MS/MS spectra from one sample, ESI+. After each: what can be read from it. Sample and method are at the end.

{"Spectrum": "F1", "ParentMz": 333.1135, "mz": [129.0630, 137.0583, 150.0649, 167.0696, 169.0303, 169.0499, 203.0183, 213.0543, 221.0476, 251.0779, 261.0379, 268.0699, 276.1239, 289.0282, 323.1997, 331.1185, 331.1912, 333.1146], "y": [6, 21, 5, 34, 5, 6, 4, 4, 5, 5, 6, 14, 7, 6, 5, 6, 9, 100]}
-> Small ions: 150.0649 C7H8N3O+. Observed at 1.8 min.

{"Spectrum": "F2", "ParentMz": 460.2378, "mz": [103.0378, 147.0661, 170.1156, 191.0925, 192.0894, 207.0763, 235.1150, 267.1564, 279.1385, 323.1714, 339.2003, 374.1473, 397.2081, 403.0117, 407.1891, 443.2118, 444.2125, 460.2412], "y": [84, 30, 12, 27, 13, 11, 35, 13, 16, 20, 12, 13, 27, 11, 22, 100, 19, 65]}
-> Small ions: 147.0661 C7H7N4+. Observed at 2.5 min.

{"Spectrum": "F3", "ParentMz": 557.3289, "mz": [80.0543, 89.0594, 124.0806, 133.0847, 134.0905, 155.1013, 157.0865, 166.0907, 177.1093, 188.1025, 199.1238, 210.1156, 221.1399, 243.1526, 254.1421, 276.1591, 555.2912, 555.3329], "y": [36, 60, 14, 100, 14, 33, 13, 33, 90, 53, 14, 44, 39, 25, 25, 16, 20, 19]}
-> Small ions: 89.0594 C4H9O2+. Often a marker: 89.0594 (polyethylene glycol unit); isomers are possible. Observed at 3.8 min.

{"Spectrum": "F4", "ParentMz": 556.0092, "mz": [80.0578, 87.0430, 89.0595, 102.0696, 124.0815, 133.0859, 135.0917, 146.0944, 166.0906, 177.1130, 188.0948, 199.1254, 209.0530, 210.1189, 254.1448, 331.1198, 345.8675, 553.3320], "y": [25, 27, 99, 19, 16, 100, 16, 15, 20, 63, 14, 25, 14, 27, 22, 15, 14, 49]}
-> Small ions: 135.0917 C8H11N2+, 133.0859 C6H13O3+, 89.0595 C4H9O2+, 87.0430 C4H7O2+. Often a marker: 133.0859 (polyethylene glycol unit), 89.0595 (polyethylene glycol unit); isomers are possible. Observed at 3.8 min.

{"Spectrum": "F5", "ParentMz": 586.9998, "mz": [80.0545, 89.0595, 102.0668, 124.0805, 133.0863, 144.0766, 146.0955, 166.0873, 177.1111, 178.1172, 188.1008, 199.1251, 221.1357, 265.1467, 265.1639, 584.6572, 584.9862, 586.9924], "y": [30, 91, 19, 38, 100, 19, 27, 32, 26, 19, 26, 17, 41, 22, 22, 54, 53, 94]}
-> Small ions: 146.0955 C10H12N+, 89.0595 C4H9O2+. Often a marker: 89.0595 (polyethylene glycol unit); isomers are possible. Observed at 3.8 min.

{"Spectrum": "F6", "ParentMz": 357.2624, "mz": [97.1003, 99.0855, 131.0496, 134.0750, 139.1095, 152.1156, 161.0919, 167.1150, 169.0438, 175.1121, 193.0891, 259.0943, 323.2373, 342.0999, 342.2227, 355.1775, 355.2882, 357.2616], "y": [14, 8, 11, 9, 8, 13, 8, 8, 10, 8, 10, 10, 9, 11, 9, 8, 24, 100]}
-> Small ions: 97.1003 C7H13+. Observed at 4.6 min.

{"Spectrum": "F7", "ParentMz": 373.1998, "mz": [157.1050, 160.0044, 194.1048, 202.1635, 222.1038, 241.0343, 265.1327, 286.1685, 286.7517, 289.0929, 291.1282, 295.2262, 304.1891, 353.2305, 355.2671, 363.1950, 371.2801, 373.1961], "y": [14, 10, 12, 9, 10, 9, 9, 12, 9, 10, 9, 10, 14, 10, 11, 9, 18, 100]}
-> Ion formula probably C20H30NaO5+. A better scan would help confirm this. Observed at 4.6 min.

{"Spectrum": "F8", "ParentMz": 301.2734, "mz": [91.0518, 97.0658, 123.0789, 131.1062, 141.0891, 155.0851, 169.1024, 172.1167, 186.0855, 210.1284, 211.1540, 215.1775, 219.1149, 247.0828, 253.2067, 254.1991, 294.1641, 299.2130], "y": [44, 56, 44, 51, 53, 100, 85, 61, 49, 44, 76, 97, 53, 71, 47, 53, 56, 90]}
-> Ion formula probably C18H37O3+. Much of the strong signal is not assigned to this ion. Observed at 5.3 min.

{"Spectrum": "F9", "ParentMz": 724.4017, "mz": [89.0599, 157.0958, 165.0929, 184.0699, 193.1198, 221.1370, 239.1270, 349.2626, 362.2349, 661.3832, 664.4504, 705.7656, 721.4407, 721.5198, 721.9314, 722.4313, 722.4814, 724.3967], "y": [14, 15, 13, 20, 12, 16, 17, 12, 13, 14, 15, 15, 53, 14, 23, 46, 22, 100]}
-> Small ions: 89.0599 C4H9O2+. Often a marker: 89.0599 (polyethylene glycol unit); isomers are possible. Observed at 5.9 min.

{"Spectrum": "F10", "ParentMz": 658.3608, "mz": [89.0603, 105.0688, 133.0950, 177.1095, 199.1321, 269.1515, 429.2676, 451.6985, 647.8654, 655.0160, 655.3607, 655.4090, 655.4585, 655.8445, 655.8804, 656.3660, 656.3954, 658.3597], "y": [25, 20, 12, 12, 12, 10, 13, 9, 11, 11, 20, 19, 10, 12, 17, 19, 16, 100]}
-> Small ions: 105.0688 C8H9+. Observed at 6.0 min.

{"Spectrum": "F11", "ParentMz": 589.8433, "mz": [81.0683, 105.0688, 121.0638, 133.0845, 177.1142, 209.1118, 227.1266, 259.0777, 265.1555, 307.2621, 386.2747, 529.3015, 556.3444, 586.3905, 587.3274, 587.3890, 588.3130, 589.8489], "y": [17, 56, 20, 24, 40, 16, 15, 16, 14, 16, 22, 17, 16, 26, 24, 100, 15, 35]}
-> Small ions: 105.0688 C8H9+. Observed at 6.0 min.

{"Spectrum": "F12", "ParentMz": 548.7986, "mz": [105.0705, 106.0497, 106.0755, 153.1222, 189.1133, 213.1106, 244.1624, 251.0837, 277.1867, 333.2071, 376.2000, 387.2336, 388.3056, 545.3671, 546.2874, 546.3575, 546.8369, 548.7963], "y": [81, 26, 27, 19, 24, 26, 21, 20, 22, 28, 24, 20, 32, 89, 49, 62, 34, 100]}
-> Small ions: 106.0497 C3H8NO3+. Observed at 6.0 min.

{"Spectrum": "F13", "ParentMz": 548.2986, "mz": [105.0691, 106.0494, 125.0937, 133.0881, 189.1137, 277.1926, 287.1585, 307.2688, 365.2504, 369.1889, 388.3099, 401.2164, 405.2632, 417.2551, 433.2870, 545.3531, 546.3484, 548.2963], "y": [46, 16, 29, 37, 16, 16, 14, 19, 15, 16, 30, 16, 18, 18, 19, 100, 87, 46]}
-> Small ions: 106.0494 C3H8NO3+, 105.0691 C8H9+. Observed at 6.0 min.

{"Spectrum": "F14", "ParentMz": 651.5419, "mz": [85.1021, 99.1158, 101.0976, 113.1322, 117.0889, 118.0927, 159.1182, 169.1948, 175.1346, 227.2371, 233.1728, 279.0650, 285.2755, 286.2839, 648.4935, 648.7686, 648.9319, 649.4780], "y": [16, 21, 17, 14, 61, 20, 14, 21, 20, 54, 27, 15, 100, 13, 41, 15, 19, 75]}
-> Ion formula probably C36H75O9+. Much of the strong signal is not assigned to this ion. Observed at 8.6 min.

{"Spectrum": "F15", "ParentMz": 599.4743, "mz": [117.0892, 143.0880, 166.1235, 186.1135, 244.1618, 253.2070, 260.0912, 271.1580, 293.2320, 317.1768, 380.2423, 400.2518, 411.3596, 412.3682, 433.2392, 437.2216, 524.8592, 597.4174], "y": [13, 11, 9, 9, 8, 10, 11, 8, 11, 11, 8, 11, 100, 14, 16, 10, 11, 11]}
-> No annotation. Observed at 9.0 min.

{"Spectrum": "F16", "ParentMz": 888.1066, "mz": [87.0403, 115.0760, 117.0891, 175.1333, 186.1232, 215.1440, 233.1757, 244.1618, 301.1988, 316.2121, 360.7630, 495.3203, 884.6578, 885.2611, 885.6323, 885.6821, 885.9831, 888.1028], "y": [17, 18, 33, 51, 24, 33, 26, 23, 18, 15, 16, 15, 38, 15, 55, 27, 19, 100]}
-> Unassigned. Observed at 9.0 min.

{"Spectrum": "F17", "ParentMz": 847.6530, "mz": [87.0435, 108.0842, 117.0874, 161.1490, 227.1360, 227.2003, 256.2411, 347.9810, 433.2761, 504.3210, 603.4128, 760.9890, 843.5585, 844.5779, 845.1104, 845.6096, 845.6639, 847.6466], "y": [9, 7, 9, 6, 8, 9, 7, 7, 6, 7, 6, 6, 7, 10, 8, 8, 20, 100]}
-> Small ions: 87.0435 C4H7O2+. Observed at 9.1 min.
